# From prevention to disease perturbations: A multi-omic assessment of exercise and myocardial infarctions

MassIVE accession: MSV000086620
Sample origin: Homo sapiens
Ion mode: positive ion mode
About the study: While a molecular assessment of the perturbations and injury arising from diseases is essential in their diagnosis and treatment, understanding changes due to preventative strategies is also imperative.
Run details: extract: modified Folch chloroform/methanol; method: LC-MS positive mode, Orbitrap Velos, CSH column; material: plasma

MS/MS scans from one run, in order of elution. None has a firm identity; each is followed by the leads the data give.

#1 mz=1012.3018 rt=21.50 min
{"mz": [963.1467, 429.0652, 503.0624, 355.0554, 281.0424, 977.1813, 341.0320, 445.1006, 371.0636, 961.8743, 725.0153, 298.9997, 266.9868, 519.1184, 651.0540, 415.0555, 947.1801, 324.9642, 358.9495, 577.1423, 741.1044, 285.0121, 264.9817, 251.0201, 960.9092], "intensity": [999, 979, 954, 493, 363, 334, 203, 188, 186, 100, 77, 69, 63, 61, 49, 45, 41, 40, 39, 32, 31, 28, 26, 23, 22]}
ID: Likely siloxane background ion. This scan alone may not settle the call. (p = 0.93)

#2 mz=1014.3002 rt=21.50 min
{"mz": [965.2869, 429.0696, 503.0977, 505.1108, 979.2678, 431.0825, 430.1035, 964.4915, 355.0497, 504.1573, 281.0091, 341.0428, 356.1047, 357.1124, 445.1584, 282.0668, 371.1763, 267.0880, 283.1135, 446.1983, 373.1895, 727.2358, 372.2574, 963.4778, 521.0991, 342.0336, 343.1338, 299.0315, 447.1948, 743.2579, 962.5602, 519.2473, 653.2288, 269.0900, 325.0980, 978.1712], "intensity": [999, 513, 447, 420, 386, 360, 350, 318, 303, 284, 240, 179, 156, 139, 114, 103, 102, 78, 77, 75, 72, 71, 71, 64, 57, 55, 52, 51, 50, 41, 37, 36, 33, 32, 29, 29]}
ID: Likely siloxane background ion. This scan alone may not settle the call. (p = 0.93)

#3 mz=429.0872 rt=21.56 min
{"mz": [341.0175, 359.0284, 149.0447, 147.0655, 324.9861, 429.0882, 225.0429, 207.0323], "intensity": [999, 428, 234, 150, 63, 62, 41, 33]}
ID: Likely siloxane background ion. (p = 0.95)

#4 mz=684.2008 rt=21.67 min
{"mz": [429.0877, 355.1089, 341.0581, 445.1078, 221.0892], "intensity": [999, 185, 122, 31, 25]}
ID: Likely siloxane background ion. This scan alone may not settle the call. (p = 0.93)

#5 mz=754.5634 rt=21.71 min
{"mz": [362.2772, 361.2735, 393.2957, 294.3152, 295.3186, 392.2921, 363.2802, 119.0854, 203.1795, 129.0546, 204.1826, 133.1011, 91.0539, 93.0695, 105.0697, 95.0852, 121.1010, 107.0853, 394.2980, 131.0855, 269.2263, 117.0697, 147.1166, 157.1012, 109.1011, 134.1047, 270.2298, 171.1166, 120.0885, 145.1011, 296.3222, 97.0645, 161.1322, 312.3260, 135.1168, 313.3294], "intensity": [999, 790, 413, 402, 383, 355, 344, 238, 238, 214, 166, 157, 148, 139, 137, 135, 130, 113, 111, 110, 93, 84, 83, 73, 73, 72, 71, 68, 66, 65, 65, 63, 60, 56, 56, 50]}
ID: Low-mass fragments fit 171.1166 C13H15+, 161.1322 C12H17+, 157.1012 C12H13+, 147.1166 C11H15+, 145.1011 C11H13+, 135.1168 C10H15+, 133.1011 C10H13+, 131.0855 C10H11+, 129.0546 C6H9O3+, 121.1010 C9H13+, 119.0854 C9H11+, 117.0697 C9H9+, 109.1011 C8H13+, 107.0853 C8H11+, 105.0697 C8H9+, 97.0645 C6H9O+, 95.0852 C7H11+, 93.0695 C7H9+, 91.0539 C7H7+. No formula scored well. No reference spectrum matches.

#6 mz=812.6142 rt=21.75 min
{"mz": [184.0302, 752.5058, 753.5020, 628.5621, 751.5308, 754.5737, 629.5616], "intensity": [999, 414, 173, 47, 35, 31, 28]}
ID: Ion C46H87NO8P+, likely [M+H]+ of C46H86NO8P; structure open. Likely class: Glycerophospholipids. This scan alone may not settle the call. (p = 0.92)

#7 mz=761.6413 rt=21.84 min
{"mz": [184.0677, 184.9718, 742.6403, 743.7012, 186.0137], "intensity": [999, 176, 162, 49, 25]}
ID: Tentative composition C43H88N2O6P+. What was isolated is the M+2 isotope of that ion.

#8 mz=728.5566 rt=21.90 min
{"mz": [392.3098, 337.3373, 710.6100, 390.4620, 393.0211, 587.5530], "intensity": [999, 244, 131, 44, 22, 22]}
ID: Tentative composition C41H79NO7P+. This scan alone may not settle the call.
